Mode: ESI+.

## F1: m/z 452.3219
DOMINANT, 33-100%:
80.9480 / 89.0599 [C4H9O2+] / 145.1222 [C8H17O2+] / 155.0701 [C8H11O3+] / 163.1326 [C8H19O3+]
INTERMEDIATE, 8-33%:
57.0704 [C4H9+] / 82.9451 / 107.0702 [C4H11O3+] / 157.0860 [C8H13O3+] / 173.0803 [C8H13O4+] / 217.1076 [C10H17O5+] / 242.8474 / 255.1574 / 317.1956
MINOR, 0-8%:
67.0513 / 73.0286 [C3H5O2+] / 111.0441 [C6H7O2+] / 133.0856 [C6H13O3+] / 273.1676 / 331.8871 / 371.9530
[M+NH4]+ of C22H42O8; best candidate, uncertain: Bis[2-(2-butoxyethoxy)ethyl] hexandioate, CCCCOCCOCCOC(=O)CCCCC(=O)OCCOCCOCCCC. (p = 0.69). Observed at 350 s.
Possible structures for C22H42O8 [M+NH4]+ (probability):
Bis[2-(2-butoxyethoxy)ethyl] hexandioate, CCCCOCCOCCOC(=O)CCCCC(=O)OCCOCCOCCCC: 69%
bis[2-(2-butoxyethoxy)ethyl] 2-propylpropanedioate, CCCCOCCOCCOC(=O)C(CCC)C(=O)OCCOCCOCCCC: 3%
not listed: 28%

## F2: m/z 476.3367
DOMINANT, 33-100%:
315.2317 [C21H31O2+ loss of C7H15NO3]
INTERMEDIATE, 8-33%:
69.0702 [C5H9+] / 83.0856 [C6H11+] / 125.1325 [C9H17+] / 149.1326 [C11H17+] / 191.1066 [C12H15O2+] / 219.2110 [C16H27+] / 333.2424 [C21H33O3+ loss of C7H13NO2] / 371.2196
MINOR, 0-8%:
57.0703 [C4H9+] / 71.0859 / 81.0700 [C6H9+] / 89.0598 / 93.0698 [C7H9+] / 95.0856 [C7H11+] / 97.1013 / 107.0855 [C8H11+] / 121.1010 [C9H13+] / 123.1170 / 133.0862 / 135.1171 / 145.1009 [C11H13+] / 147.1170 / 163.1482 [C12H19+] / 173.0959 / 185.1326 / 199.1485 / 227.1436 / 231.1388 / 245.1539 [C16H21O2+] / 303.1560 / 316.2354 / 334.2448 / 372.2217 / 403.2459 / 447.3464
Tentatively Chaxine B, CC(C)C(C)C=CC(C)C1CCC2C(=CC(=O)OC3(C)CCC(O)CC3=O)C(=O)CCC21C or a related isomer (C28H42O5, [M+NH4]+). Likely class: Prenol lipids. (p = 0.52). Observed at 321 s.
Possible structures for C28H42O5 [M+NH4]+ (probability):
Chaxine B, CC(C)C(C)C=CC(C)C1CCC2C(=CC(=O)OC3(C)CCC(O)CC3=O)C(=O)CCC21C: 41%
CC(C)C(C)C=CC(C)C1CCC2C(=CC(=O)OC3CCC(C)(O)C(=O)C3)C(=O)CCC21C: 6%
not listed: 53%

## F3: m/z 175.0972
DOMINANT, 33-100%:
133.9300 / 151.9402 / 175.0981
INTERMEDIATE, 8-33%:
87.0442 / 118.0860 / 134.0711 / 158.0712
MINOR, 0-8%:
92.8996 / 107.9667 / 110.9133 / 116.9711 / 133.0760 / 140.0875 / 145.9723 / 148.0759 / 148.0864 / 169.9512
Ion formula probably C9H11N4+. This spectrum alone may not be enough to confirm it. Observed at 348 s.

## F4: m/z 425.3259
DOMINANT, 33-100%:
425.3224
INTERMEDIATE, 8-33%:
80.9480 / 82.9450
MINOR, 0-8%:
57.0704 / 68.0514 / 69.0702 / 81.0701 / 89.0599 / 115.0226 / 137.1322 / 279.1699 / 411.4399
Low-mass fragments fit 137.1322 C10H17+, 89.0599 C4H9O2+, 81.0701 C6H9+, 69.0702 C5H9+, 57.0704 C4H9+. Observed at 336 s.

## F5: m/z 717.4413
DOMINANT, 33-100%:
97.0648 [C6H9O+] / 115.0753 [C6H11O2+]
INTERMEDIATE, 8-33%:
55.0183 [C3H3O+] / 69.0702 [C5H9+] / 129.0911 [C7H13O2+] / 211.1328 [C12H19O3+]
MINOR, 0-8%:
80.9481 / 128.8541 / 225.8850 / 239.7516 / 258.9804 / 532.2219 / 653.5661
Ion formula probably C37H65O13+. (p = 0.64). Observed at 337 s.
Possible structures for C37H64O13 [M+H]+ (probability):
COC(=O)CCCCCOC(=O)CCCCCOC(=O)CCCCCOC(=O)CCCCCOC(=O)CCCCCOC(=O)CCCCCO (in silico): 7%
CCC(C)C(=O)OCCOC(=O)CCCCCOC(=O)CCCCCOC(=O)CCCCCOC(=O)CCCCCOC(=O)CCCCCO: 6%
not listed: 87%

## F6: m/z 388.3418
DOMINANT, 33-100%:
67.0545 [C5H7+] / 69.0702 [C5H9+] / 81.0700 [C6H9+] / 89.0598 / 95.0855 [C7H11+] / 109.1012 [C8H13+] / 137.1325 [C10H17+] / 279.2314 / 293.2468 [C19H33O2+ loss of C3H13NO2] / 325.2735 [C20H37O3+ loss of C2H9NO] / 339.2896 [C21H39O3+ loss of CH7NO]
INTERMEDIATE, 8-33%:
71.0858 [C5H11+] / 80.9479 / 83.0857 [C6H11+] / 85.0649 [C5H9O+] / 93.0700 [C7H9+] / 97.1011 [C7H13+] / 99.0805 [C6H11O+] / 107.0854 [C8H11+] / 119.0856 [C9H11+] / 121.1011 [C9H13+] / 123.1167 [C9H15+] / 133.0860 / 135.1168 [C10H15+] / 137.0961 [C9H13O+] / 145.1013 [C11H13+] / 147.1167 [C11H15+] / 149.1327 [C11H17+] / 151.1482 [C11H19+] / 163.1117 [C11H15O+] / 163.1481 [C12H19+] / 165.1277 [C11H17O+] / 173.1324 [C13H17+] / 177.1277 [C12H17O+] / 243.2107 / 261.2206
Ion formula probably C22H46NO4+. A better scan would help confirm this. (p = 0.76). Observed at 340 s.

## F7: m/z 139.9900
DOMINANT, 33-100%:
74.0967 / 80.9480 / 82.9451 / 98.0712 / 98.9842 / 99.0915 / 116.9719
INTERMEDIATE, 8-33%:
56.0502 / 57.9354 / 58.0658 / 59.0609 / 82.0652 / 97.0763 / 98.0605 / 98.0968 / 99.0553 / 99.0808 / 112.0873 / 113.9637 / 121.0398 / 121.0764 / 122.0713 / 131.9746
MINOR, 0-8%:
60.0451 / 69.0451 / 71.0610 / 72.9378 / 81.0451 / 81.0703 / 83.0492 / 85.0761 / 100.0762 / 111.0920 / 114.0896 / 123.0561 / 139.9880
Unassigned. Observed at 326 s.

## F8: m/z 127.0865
DOMINANT, 33-100%:
59.0608 [C2H7N2+ loss of C4H4O] / 85.0398 [C3H5N2O+ loss of C3H6] / 85.0761 [C4H9N2+ loss of C2H2O] / 109.0285 / 127.0867 [C6H11N2O+ precursor]
INTERMEDIATE, 8-33%:
58.0656 [C3H8N+ loss of C3H3NO] / 60.0448 [C2H6NO+ loss of C4H5N] / 68.0498 [C4H6N+ loss of C2H5NO] / 69.0338 [C4H5O+ loss of C2H6N2] / 81.0337 [C5H5O+ loss of CH6N2] / 82.0653 [C5H8N+ loss of CH3NO] / 86.0603 [C4H8NO+ loss of C2H3N] / 86.0965 / 99.0917 [C5H11N2+ loss of CO] / 110.0602 [C6H8NO+ loss of NH3]
MINOR, 0-8%:
69.0702 / 70.0653 / 71.0491 / 71.0608 / 81.0704 / 83.0857 / 84.0446 / 84.0561 / 84.0809 / 86.0792 / 87.0553 / 100.0761 / 109.0762 / 110.0317 / 110.0965
Ion C6H11N2O+, likely [M+H]+ of C6H10N2O; structure open. (p = 0.92). Observed at 333 s.
Possible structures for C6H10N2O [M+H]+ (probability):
2,4-dimethyl-4,5-dihydro-1H-pyrimidin-6-one, CC1=NC(C)CC(=O)N1: 51%
2,5-dimethyl-4,5-dihydro-1H-pyrimidin-6-one, CC1=NCC(C)C(=O)N1: 12%
2-methyl-1,4,5,6-tetrahydro-1,3-diazepin-7-one, CC1=NCCCC(=O)N1: 5%
not listed: 32%

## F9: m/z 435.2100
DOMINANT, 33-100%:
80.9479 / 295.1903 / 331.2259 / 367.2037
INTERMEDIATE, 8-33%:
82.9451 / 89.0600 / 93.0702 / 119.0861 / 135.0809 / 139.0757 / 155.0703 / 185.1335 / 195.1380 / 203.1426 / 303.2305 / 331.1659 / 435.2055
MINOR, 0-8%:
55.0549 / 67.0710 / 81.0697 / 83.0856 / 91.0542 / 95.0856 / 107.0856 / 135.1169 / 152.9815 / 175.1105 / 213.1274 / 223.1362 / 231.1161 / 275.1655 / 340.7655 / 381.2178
Low-mass fragments fit 135.1169 C10H15+, 135.0809 C9H11O+, 119.0861 C9H11+, 107.0856 C8H11+, 95.0856 C7H11+, 93.0702 C7H9+, 91.0542 C7H7+, 89.0600 C4H9O2+, 83.0856 C6H11+, 81.0697 C6H9+. Observed at 322 s.

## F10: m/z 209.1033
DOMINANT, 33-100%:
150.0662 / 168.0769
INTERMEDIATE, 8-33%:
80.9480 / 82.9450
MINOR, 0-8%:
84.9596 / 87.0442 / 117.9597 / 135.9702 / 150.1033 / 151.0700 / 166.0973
Formula candidates: C9H13N4O2+ (62% of fragment height). Observed at 323 s.

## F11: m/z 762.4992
DOMINANT, 33-100%:
97.0648 [C6H9O+] / 115.0754 [C6H11O2+] / 211.1328 [C12H19O3+]
INTERMEDIATE, 8-33%:
55.0183 [C3H3O+] / 69.0702 [C5H9+] / 129.0907 [C7H13O2+]
MINOR, 0-8%:
80.9478 / 229.1436 [C12H21O4+] / 243.1592 [C13H23O4+] / 325.2010
Ion C39H72NO13+, likely [M+NH4]+ of C39H68O13; structure open. (p = 0.73). Observed at 337 s.

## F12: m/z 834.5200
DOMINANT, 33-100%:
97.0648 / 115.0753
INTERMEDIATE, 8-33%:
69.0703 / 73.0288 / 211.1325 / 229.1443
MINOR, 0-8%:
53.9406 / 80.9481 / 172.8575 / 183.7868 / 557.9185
Low-mass fragments fit 73.0288 C3H5O2+, 69.0703 C5H9+. Observed at 332 s.

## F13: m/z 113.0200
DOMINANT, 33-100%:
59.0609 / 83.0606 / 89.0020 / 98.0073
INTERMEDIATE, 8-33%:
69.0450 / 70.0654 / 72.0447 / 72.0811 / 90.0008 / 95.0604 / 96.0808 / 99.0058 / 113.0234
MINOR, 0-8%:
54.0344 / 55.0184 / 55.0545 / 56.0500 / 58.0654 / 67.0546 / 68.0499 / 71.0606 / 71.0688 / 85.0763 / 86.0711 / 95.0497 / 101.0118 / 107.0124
No confident match or formula. Observed at 326 s.

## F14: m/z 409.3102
DOMINANT, 33-100%:
69.0701 [C5H9+] / 409.3104 [C28H41O2+ precursor]
INTERMEDIATE, 8-33%:
57.0704 [C4H9+] / 80.9480 / 81.0185 / 83.0855 [C6H11+] / 89.0598 / 156.1384 / 267.1746 [C19H23O+ loss of C9H18O] / 284.1765 [C19H24O2+•] / 285.1831 [C19H25O2+ loss of C9H16]
MINOR, 0-8%:
50.9460 / 81.0700 [C6H9+] / 82.9451 / 94.0264 / 115.9176 / 125.1321 [C9H17+] / 126.0552 / 143.0819 / 154.1223 / 201.1277 [C14H17O+] / 250.1757 / 283.1698 [C19H23O2+ loss of C9H18] / 284.2025 / 311.1214 / 391.3023
Ion formula probably C28H41O2+. A better scan would help confirm this. (p = 0.89). Observed at 338 s.

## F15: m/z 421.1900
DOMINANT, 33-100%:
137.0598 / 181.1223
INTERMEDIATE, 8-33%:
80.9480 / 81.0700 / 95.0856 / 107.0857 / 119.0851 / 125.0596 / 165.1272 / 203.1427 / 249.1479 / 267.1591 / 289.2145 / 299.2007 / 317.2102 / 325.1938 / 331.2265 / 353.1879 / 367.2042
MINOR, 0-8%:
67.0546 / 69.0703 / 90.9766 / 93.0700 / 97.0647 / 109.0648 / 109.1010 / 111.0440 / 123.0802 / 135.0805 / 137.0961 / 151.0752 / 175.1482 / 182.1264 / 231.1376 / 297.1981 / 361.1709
Formula candidates: C20H29N4O4S+ (91% of fragment height). Low-mass fragments fit 119.0851 C9H11+, 109.1010 C8H13+, 107.0857 C8H11+, 95.0856 C7H11+, 93.0700 C7H9+, 81.0700 C6H9+, 69.0703 C5H9+, 67.0546 C5H7+. Observed at 322 s.

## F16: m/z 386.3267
DOMINANT, 33-100%:
80.9480 / 81.0700 [C6H9+] / 93.0699 [C7H9+] / 95.0855 [C7H11+] / 107.0855 [C8H11+] / 121.1011 [C9H13+] / 135.1168 [C10H15+] / 291.2314 [C19H31O2+ loss of C3H13NO2]
INTERMEDIATE, 8-33%:
55.0548 [C4H7+] / 67.0545 [C5H7+] / 69.0701 [C5H9+] / 73.0651 [C4H9O+] / 79.0544 [C6H7+] / 82.9450 / 87.0443 [C4H7O2+] / 87.0806 [C5H11O+] / 105.0697 [C8H9+] / 109.1012 [C8H13+] / 119.0855 [C9H11+] / 131.0856 [C10H11+] / 133.1011 [C10H13+] / 145.1014 [C11H13+] / 147.1166 [C11H15+] / 149.1325 [C11H17+] / 159.1170 [C12H15+] / 161.1328 [C12H17+] / 163.1489 [C12H19+] / 173.1325 [C13H17+] / 185.1331 [C14H17+] / 199.1487 [C15H19+ loss of C7H25NO4] / 241.1947 / 259.2056 / 292.2352 / 337.2740 [C21H37O3+ loss of CH7NO]
MINOR, 0-8%:
83.0858 [C6H11+] / 175.1482 [C13H19+]
Ion formula probably C22H44NO4+. This ion alone may not settle the call. (p = 0.90). Observed at 325 s.

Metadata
Source given for the study: environmental samples
Mass spectrometer: Q Exactive
Preparation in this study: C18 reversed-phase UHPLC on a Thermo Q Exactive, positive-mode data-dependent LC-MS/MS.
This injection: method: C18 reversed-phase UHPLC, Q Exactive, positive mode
Dataset: EMP 500 Metabolomics
MassIVE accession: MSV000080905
